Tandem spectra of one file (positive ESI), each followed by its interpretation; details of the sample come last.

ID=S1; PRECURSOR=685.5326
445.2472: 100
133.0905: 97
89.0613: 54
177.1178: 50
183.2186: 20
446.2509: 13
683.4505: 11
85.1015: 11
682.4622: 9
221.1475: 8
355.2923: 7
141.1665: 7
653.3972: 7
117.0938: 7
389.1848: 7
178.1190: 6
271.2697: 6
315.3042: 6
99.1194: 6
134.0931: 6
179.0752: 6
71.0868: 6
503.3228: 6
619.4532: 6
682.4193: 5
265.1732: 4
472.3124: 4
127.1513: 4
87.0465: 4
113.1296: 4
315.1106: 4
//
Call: Low-mass fragments fit 89.0613 C4H9O2+, 85.1015 C6H13+, 71.0868 C5H11+. No formula scored well. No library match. tR 7.5 min.

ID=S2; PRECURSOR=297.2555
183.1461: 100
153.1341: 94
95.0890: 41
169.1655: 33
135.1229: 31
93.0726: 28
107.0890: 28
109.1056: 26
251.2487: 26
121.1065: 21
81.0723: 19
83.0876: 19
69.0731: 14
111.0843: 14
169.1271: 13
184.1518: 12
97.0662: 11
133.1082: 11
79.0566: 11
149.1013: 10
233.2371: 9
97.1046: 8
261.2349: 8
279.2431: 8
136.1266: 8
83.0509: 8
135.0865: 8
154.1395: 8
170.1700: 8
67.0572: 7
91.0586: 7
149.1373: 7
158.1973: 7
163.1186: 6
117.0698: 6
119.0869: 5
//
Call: Losses from the precursor: CH2O2 to 251.2487. Low-mass fragments fit 83.0876 C6H11+, 83.0509 C5H7O+. No formula scored well. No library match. tR 7.1 min.

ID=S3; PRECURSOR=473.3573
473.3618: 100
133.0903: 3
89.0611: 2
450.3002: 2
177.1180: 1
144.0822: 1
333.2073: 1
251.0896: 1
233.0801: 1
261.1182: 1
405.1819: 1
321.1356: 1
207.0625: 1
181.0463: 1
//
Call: Ion formula probably C30H49O4+. A better scan would help confirm this. tR 7.3 min.

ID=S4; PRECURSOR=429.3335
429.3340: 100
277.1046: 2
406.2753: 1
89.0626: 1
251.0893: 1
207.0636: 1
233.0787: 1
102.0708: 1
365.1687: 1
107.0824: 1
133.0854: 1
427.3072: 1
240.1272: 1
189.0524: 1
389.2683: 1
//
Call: Ion formula probably C23H45N2O5+. Another ion of the same compound would help confirm this. tR 7.4 min.

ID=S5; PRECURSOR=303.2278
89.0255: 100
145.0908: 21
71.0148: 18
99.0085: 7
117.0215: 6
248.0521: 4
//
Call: Formula candidates: C15H31N2O4+ 0.53. If right, neutral C15H30N2O4, [M+H]+. Under C15H31N2O4+: fragment formulas: 99.0085 C4H3O3+, 71.0148 C3H3O2+. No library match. tR 7.4 min.

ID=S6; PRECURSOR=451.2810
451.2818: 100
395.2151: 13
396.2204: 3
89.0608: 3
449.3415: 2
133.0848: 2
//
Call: Ion formula probably C27H40NaO4+. Another ion of the same compound would help confirm this. tR 7.8 min.

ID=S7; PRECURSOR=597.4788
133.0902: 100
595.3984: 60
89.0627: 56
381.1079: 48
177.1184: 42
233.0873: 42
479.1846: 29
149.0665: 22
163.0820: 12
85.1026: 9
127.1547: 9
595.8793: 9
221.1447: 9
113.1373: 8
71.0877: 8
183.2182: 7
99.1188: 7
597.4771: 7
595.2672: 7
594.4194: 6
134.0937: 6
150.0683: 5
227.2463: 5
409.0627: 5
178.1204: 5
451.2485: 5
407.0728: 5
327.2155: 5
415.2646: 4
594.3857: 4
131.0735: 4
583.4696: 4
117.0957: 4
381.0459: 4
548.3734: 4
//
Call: Low-mass fragments fit 99.1188 C7H15+, 85.1026 C6H13+. No formula scored well. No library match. tR 7.3 min.

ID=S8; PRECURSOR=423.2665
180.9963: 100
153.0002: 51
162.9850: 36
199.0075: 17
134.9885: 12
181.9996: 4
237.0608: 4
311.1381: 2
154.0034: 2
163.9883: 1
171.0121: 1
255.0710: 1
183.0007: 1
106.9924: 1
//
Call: Formula candidates: C23H39N2O3S+ 0.13. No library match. tR 7.5 min.

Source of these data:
Species: Homo sapiens
Instrument: maXis
Preparation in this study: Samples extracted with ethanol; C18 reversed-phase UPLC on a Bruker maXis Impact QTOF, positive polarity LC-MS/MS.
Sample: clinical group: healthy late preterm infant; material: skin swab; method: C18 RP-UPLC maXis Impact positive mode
